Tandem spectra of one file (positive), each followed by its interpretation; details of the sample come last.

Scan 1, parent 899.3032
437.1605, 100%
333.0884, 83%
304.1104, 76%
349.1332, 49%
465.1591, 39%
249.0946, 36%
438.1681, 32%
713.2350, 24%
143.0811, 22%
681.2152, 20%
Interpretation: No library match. No formula scored well. Fragments with one fitting formula: 143.0811 C6H11N2O2+. It comes off at 4.9 min.

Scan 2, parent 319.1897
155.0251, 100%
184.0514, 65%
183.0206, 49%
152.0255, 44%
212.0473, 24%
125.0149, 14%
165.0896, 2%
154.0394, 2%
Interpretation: The ion is C19H27O4+. This scan alone may not settle the call. Some main peaks are unassigned, so the spectrum may be mixed. It comes off at 5.2 min.

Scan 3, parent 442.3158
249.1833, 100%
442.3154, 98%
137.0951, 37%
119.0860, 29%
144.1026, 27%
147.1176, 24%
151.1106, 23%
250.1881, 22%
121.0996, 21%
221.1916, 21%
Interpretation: Best ion formula, uncertain: C24H44NO6+. It comes off at 5.5 min.
Annotated peaks: 119.0860 C9H11+; 137.0951 C9H13O+; 151.1106 C10H15O+; 249.1833 C16H25O2+; 442.3154 C24H44NO6+ (precursor)

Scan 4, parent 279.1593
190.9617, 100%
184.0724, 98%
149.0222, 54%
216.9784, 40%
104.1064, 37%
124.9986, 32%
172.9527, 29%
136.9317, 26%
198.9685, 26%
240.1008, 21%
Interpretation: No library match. No formula scored well. Fragments with one fitting formula: 104.1064 C5H14NO+. It comes off at 6.2 min.

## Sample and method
Species: Homo sapiens
MS platform: maXis
Material: plasma
Project: S aureus infection biomarkers
Tags: GNPS, Metabolomics, plasma, human
